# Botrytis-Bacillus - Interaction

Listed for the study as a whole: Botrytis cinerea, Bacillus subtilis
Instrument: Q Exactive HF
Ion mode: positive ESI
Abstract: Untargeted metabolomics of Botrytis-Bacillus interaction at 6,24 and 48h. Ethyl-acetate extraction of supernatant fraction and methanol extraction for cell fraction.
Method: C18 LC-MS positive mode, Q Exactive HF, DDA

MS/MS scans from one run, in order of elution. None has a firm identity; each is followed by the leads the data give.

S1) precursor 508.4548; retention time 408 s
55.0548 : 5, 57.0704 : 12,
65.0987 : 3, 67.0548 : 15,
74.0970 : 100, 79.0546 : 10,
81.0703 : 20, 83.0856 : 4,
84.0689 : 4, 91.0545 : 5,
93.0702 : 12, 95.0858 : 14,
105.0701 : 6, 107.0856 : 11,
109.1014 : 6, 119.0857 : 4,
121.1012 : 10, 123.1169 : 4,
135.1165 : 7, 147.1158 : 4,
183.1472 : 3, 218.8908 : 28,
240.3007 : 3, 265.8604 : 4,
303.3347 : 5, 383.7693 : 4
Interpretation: Fragments with one fitting formula: 135.1165 C10H15+, 121.1012 C9H13+, 109.1014 C8H13+, 107.0856 C8H11+, 105.0701 C8H9+, 95.0858 C7H11+, 93.0702 C7H9+, 91.0545 C7H7+, 81.0703 C6H9+, 79.0546 C6H7+, 74.0970 C4H12N+, 67.0548 C5H7+, 57.0704 C4H9+. Formula candidates: C32H62NOS+ (score 0.34, explains 83%).

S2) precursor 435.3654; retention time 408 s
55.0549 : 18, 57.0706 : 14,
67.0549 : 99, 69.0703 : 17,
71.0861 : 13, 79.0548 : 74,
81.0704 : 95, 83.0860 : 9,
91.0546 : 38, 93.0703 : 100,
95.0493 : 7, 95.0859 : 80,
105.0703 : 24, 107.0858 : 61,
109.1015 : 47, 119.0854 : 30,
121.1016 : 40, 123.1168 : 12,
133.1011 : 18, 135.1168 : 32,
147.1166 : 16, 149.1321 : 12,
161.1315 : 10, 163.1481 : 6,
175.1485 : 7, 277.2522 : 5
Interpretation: Fragments with one fitting formula: 163.1481 C12H19+, 147.1166 C11H15+, 135.1168 C10H15+, 133.1011 C10H13+, 123.1168 C9H15+, 121.1016 C9H13+, 119.0854 C9H11+, 109.1015 C8H13+, 107.0858 C8H11+, 105.0703 C8H9+, 95.0859 C7H11+, 95.0493 C6H7O+, 93.0703 C7H9+, 91.0546 C7H7+, 83.0860 C6H11+, 81.0704 C6H9+, 79.0548 C6H7+, 71.0861 C5H11+, 69.0703 C5H9+. Often a marker: 91.0546 (benzyl or tropylium); isomers are possible.

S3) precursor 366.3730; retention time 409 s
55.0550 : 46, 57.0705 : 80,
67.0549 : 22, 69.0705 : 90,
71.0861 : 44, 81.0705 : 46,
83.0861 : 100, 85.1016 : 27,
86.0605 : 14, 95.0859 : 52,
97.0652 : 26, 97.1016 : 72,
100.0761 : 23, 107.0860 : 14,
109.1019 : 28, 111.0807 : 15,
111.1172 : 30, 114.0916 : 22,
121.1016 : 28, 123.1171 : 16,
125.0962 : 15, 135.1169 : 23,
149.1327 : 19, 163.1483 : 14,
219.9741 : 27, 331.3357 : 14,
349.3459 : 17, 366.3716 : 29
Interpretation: Likely formula C24H47NO ([M+H]+, ion C24H48NO+).
Fragment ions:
366.3716 = C24H48NO+ (precursor)
349.3459 = C24H45O+ (loss of NH3)
331.3357 = C24H43+ (loss of H2O + NH3)
163.1483 = C12H19+
149.1327 = C11H17+
135.1169 = C10H15+
125.0962 = C8H13O+
123.1171 = C9H15+
121.1016 = C9H13+
114.0916 = C6H12NO+
111.1172 = C8H15+
111.0807 = C7H11O+
109.1019 = C8H13+
107.0860 = C8H11+
100.0761 = C5H10NO+
97.1016 = C7H13+
97.0652 = C6H9O+
95.0859 = C7H11+
86.0605 = C4H8NO+
85.1016 = C6H13+
83.0861 = C6H11+
81.0705 = C6H9+
71.0861 = C5H11+
69.0705 = C5H9+
67.0549 = C5H7+
57.0705 = C4H9+
55.0550 = C4H7+
